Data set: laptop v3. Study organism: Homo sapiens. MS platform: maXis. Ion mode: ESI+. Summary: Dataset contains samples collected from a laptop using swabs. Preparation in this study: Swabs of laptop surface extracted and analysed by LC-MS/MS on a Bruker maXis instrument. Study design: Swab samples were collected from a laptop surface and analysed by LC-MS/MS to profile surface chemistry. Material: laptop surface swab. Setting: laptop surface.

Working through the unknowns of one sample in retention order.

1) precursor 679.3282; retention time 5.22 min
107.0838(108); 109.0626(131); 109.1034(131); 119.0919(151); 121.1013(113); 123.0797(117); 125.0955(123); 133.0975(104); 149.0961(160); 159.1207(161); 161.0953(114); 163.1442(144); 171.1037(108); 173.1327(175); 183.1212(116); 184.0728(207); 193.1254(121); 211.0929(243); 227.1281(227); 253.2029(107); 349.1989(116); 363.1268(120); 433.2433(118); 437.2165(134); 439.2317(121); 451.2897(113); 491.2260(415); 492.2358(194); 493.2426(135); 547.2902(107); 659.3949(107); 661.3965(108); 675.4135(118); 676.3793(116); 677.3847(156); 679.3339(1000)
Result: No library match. Formula: undetermined. Low-mass fragments fit 173.1327 C13H17+, 121.1013 C9H13+.

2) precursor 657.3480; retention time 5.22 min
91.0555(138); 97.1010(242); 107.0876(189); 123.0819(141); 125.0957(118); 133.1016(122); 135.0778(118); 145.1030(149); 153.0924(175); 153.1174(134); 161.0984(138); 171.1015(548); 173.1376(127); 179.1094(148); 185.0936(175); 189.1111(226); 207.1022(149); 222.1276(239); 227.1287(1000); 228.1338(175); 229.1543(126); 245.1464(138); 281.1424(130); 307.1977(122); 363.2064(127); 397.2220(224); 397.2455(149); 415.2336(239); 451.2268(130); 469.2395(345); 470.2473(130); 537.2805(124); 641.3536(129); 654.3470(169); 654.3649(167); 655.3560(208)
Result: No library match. Formula: undetermined. Low-mass fragments fit 133.1016 C10H13+, 97.1010 C7H13+.

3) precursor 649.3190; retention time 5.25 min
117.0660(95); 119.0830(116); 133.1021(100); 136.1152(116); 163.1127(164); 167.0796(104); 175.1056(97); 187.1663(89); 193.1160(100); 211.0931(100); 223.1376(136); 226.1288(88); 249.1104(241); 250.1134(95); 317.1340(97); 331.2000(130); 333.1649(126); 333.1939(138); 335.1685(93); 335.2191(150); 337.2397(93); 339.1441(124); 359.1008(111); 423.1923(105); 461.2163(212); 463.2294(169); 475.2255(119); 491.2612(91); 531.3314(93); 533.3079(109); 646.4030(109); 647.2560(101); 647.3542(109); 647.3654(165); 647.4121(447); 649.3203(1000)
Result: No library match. Formula: undetermined. Low-mass fragments fit 163.1127 C11H15O+, 133.1021 C10H13+.

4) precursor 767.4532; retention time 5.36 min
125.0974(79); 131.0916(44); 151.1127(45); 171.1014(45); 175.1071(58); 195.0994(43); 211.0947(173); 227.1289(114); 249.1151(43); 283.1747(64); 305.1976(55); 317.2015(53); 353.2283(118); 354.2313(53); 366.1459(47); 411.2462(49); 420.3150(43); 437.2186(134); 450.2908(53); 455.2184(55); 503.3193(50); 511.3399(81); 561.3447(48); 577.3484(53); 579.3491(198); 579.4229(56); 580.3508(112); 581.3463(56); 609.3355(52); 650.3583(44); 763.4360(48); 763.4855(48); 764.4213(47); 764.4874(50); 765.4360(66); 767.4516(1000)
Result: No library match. Formula: undetermined. Low-mass fragments fit 151.1127 C10H15O+.

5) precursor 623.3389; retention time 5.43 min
125.0987(104); 139.0728(96) = C6H12NaO2+; 161.0932(124) = C9H14NaO+; 163.1139(93); 171.1000(115) = C7H16NaO3+; 175.1187(104); 183.1022(98) = C10H15O3+; 203.1500(113); 209.1107(134); 211.0951(135); 212.0955(137); 222.1690(104); 223.0741(315); 227.1283(120) = C12H19O4+; 233.1304(140); 243.1769(101); 245.0736(96); 250.1149(90); 258.0737(91) = C11H14O7+•; 267.0700(98); 293.2172(101); 333.1921(137) = C16H29O7+; 339.2431(101); 351.1241(99) = C12H24NaO10+; 363.1839(102); 381.1862(90) = C18H30NaO7+; 397.2365(115) = C23H34NaO4+; 419.2063(99) = C21H32NaO7+; 435.2334(507) = C22H36NaO7+; 436.2407(139) = C22H37NaO7+•; 437.2150(335); 440.2235(132); 609.3824(94); 621.3737(288); 621.4724(94); 623.3408(1000) = C31H52NaO11+ precursor
Result: Best ion formula, uncertain: C31H52NaO11+. The call may need more than this one scan.

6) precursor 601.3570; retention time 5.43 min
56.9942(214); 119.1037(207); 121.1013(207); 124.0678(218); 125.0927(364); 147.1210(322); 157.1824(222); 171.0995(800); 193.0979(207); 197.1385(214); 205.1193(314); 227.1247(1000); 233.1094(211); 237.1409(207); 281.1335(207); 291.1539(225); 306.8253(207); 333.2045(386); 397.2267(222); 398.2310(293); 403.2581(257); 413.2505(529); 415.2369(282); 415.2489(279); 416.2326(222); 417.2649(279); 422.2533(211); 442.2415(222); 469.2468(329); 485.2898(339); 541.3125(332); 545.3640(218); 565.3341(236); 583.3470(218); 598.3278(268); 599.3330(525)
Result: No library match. Formula: undetermined. Precursor loses H2O to 583.3470, 2 H2O to 565.3341. Low-mass fragments fit 121.1013 C9H13+.

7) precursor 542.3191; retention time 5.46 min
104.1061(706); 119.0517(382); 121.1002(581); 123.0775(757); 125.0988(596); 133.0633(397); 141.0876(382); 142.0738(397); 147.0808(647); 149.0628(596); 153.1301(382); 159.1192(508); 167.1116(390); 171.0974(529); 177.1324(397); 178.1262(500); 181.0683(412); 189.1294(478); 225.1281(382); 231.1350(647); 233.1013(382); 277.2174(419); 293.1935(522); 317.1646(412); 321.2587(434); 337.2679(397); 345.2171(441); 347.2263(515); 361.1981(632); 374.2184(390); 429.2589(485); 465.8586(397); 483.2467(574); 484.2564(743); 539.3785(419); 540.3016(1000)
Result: Best ion formula, uncertain: C26H50NNaO7P+. A better scan would help confirm this.

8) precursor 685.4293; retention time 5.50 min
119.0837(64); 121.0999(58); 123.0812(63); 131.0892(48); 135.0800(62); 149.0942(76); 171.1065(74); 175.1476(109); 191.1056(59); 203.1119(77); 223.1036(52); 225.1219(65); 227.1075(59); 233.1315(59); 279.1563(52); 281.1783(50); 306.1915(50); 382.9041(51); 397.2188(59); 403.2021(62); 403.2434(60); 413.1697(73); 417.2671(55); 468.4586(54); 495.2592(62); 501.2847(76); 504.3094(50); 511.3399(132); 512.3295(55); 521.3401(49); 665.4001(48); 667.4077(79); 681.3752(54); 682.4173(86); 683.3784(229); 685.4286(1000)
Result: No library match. Formula: undetermined. Low-mass fragments fit 123.0812 C8H11O+.

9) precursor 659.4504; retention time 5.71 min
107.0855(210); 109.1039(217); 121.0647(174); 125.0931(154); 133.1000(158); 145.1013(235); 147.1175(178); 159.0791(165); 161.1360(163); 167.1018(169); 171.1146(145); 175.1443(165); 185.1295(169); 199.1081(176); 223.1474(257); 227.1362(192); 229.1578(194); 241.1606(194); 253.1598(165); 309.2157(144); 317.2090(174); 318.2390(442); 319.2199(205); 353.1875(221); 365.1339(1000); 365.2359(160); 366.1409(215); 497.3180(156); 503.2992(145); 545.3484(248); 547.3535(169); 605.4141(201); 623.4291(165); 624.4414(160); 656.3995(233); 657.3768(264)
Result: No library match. Formula: undetermined. Precursor loses 2 H2O to 623.4291. Low-mass fragments fit 147.1175 C11H15+, 145.1013 C11H13+, 107.0855 C8H11+.

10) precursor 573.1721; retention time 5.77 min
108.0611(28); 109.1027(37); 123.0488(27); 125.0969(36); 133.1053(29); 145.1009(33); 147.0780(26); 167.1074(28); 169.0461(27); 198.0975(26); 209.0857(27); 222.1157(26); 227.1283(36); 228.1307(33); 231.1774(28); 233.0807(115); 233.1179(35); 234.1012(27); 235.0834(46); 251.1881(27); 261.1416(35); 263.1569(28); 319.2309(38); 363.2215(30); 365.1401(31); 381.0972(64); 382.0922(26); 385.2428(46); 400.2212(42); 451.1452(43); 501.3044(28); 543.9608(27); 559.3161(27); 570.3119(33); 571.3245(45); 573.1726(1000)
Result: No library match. Formula: undetermined. Low-mass fragments fit 167.1074 C10H15O2+, 145.1009 C11H13+, 125.0969 C8H13O+.

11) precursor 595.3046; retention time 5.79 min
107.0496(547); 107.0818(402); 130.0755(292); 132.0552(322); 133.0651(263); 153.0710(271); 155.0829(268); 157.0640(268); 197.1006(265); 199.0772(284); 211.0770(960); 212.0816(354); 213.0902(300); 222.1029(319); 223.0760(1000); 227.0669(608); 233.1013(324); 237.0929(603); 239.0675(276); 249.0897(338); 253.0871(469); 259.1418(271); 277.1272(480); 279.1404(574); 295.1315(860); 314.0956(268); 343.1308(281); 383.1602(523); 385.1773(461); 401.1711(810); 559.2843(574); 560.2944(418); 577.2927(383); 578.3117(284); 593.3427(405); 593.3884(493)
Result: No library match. Formula: undetermined. Precursor loses H2O to 577.2927, 2 H2O to 559.2843. Low-mass fragments fit 132.0552 C7H6N3+, 107.0496 C7H7O+.

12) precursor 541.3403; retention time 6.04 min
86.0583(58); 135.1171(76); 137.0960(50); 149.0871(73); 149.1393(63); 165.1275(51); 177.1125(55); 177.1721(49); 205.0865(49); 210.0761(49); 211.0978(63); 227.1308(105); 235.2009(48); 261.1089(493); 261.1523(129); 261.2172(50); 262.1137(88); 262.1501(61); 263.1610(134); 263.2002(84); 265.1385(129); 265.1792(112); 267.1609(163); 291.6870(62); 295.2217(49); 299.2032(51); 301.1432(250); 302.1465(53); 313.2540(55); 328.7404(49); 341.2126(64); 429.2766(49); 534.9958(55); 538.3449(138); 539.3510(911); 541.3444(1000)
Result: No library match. Formula: undetermined. Low-mass fragments fit 149.1393 C5H17N4O+, 135.1171 C10H15+.

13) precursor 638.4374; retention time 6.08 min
98.9805(47); 105.0687(62); 109.1021(43) = C8H13+; 117.0709(51); 123.1149(59); 124.9969(167); 135.0796(74) = C9H11O+; 137.0930(57); 158.1086(51); 169.1013(49) = C13H13+; 177.0861(57); 183.1142(44) = C7H20O3P+; 184.0738(1000) = C5H15NO4P+; 185.0885(49); 185.1123(49); 187.1487(46) = C14H19+; 191.1454(65); 195.1133(51) = C8H20O3P+; 227.1295(55); 233.1268(45); 307.2094(43) = C15H31O6+; 333.2046(45) = C20H29O4+; 341.2108(46); 359.2208(62) = C15H36O7P+; 363.2521(40); 365.1386(151); 435.3254(42) = C23H48O5P+; 475.2993(47); 481.2240(42); 553.2950(51); 607.8820(45); 635.3354(56); 635.3739(93); 635.4133(93); 636.4141(69); 638.4285(43)
Result: Tentatively the lipid PS O-26:0 (C32H64NO9P, [M+H]+).

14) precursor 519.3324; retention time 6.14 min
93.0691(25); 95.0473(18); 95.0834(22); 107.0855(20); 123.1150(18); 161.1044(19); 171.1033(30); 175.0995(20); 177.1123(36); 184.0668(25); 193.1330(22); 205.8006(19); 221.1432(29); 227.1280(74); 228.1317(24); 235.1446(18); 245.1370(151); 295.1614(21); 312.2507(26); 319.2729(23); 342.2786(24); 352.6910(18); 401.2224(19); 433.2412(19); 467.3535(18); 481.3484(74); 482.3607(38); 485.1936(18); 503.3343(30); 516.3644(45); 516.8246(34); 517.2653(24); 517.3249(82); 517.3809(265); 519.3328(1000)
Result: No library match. Formula: undetermined. Low-mass fragments fit 107.0855 C8H11+, 93.0691 C7H9+.

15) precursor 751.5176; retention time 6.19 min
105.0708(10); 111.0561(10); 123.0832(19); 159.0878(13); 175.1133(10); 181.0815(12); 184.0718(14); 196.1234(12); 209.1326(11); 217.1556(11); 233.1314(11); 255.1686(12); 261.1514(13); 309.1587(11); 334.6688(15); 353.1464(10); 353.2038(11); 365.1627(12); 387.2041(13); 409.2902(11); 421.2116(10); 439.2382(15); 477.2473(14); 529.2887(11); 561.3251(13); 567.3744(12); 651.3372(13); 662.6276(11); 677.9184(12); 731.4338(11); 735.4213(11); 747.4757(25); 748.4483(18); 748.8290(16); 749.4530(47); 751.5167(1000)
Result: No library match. Formula: undetermined. Low-mass fragments fit 111.0561 C5H7N2O+, 105.0708 C8H9+.

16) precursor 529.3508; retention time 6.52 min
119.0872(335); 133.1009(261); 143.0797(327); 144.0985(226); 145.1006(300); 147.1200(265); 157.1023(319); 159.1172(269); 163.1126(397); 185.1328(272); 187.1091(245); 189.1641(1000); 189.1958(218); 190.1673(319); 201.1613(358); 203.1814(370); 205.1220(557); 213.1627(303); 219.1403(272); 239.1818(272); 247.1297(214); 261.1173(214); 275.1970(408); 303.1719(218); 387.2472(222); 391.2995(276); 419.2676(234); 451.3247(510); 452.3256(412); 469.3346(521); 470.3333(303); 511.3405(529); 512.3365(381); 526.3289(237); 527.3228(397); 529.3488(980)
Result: Best ion formula, uncertain: C32H49O6+. A better scan would help confirm this.
